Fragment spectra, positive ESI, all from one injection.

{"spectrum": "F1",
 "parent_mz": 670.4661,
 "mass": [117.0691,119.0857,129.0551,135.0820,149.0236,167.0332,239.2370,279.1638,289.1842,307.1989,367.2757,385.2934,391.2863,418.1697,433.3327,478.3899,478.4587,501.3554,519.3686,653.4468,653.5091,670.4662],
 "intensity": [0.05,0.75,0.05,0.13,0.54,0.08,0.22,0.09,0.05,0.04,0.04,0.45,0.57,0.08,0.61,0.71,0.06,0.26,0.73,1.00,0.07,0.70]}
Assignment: Fragments with one fitting formula: 129.0551 C6H9O3+, 119.0857 C9H11+. Formula: undetermined. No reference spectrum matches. It comes off at 305 s.

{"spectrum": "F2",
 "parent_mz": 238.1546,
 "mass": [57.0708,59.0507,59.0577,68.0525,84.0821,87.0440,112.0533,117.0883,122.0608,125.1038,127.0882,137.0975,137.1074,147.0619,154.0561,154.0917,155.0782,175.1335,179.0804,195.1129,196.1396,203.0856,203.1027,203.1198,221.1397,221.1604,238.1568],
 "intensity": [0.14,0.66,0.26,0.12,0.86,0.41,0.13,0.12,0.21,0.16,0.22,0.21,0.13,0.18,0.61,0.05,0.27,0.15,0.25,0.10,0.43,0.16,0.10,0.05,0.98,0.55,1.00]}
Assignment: Fragments with one fitting formula: 137.1074 C8H13N2+, 122.0608 C7H8NO+, 87.0440 C4H7O2+, 57.0708 C4H9+. Formula: undetermined. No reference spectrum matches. It comes off at 312 s.

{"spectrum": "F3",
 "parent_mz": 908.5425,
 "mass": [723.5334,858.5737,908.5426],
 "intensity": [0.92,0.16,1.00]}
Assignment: Tentative composition C52H79NO10P+. It comes off at 316 s.

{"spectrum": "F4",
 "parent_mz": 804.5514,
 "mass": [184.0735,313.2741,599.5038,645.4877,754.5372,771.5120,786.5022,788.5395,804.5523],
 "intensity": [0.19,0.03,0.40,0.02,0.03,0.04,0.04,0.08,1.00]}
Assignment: C46H79NO8P+; most likely C46H78NO8P as [M+H]+. No structure assigned. Estimated probability 0.78. It comes off at 326 s.
Peaks:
- 184.0735 C5H15NO4P+
- 313.2741 C19H37O3+
- 599.5038 C39H67O4+
- 754.5372 C42H77NO8P+
- 788.5395 C46H77O8P+•
- 804.5523 C46H79NO8P+ precursor

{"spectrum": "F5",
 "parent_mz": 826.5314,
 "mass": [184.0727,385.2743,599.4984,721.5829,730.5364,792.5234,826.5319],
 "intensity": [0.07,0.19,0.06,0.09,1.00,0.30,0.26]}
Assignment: Tentative composition C46H78NNaO8P+. Another ion of the same compound would help confirm this. It comes off at 329 s.

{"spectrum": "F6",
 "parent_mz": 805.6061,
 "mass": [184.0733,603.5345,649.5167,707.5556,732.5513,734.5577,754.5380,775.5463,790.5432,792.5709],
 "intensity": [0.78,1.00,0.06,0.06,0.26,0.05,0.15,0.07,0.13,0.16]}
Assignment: Tentative composition C43H86N2O9P+. It comes off at 361 s.
Peaks:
- 184.0733 C5H15NO4P+
- 649.5167 C36H74O7P+
- 732.5513 C40H79NO8P+

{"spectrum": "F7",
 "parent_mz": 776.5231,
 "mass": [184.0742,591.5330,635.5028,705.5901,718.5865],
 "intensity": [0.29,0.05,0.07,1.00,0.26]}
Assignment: Tentative composition C44H75NO8P+. Much of the strong signal is not assigned to this ion. It comes off at 364 s.

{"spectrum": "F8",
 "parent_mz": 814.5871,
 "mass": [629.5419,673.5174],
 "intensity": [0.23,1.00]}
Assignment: Tentatively the lipid PS 39:1 (C45H86NO10P, [M+H-H2O]+). Estimated probability 0.62. It comes off at 365 s.
Peaks:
- 673.5174 C38H74O7P+

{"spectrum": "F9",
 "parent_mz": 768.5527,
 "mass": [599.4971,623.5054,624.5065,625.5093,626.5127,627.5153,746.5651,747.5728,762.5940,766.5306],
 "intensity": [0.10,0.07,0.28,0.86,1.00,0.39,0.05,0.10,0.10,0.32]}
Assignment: Tentative composition C43H79NO8P+. Estimated probability 0.51. It comes off at 374 s.

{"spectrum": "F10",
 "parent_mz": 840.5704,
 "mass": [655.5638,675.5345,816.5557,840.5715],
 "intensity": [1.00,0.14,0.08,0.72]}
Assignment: Tentative composition C44H84NNaO10P+. Another ion of the same compound would help confirm this. Estimated probability 0.84. It comes off at 385 s.

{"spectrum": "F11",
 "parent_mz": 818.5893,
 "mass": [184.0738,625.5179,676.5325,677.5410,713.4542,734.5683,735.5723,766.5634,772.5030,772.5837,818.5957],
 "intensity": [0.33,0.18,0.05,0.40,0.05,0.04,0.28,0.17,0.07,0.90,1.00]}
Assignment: Tentative composition C44H85NO10P+. Likely class: Glycerophospholipids. Estimated probability 0.55. It comes off at 388 s.
Peaks:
- 184.0738 C5H15NO4P+
- 676.5325 C37H75NO7P+
- 734.5683 C40H81NO8P+
- 766.5634 C40H81NO10P+
- 772.5837 C43H83NO8P+
- 818.5957 C44H85NO10P+ precursor

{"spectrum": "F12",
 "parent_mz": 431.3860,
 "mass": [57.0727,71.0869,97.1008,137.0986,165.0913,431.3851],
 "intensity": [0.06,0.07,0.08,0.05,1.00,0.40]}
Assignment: Tentatively alpha-Tocopherol, Cc1c(C)c2c(c(C)c1O)CCC(C)(CCCC(C)CCCC(C)CCCC(C)C)O2 or a related isomer (C29H50O2, [M+H]+). Likely class: Prenol lipids. Estimated probability 0.63. It comes off at 393 s.
Peaks:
- 97.1008 C7H13+
- 165.0913 C10H13O2+
- 431.3851 C29H51O2+ precursor
Candidates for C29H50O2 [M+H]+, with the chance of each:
- alpha-Tocopherol, Cc1c(C)c2c(c(C)c1O)CCC(C)(CCCC(C)CCCC(C)CCCC(C)C)O2, p=0.63
- COc1cc2c(c(C)c1C)OC(C)(CCCC(C)CCCC(C)CCCC(C)C)CC2, p=0.03
- not listed, p=0.34

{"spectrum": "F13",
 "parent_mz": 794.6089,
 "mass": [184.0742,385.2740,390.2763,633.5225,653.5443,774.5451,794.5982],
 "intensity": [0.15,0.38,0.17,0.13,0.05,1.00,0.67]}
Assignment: Tentative composition C46H85NO7P+. This scan alone may not settle the call. It comes off at 397 s.

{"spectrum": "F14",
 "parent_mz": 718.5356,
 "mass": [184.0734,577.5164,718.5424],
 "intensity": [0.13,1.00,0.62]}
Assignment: Ion formula C39H77NO8P+; adduct and structure open. It comes off at 404 s.

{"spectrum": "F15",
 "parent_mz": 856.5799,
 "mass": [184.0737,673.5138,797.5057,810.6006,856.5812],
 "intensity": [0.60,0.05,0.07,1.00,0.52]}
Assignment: Tentative composition C48H84NNaO8P+. It comes off at 405 s.

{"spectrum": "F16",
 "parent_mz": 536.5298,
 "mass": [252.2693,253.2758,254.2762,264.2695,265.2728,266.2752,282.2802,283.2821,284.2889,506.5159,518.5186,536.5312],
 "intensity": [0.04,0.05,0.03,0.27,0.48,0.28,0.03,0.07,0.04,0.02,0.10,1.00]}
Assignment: Tentative composition C35H68NO2+. What was isolated is the M+2 isotope of that ion. It comes off at 427 s.

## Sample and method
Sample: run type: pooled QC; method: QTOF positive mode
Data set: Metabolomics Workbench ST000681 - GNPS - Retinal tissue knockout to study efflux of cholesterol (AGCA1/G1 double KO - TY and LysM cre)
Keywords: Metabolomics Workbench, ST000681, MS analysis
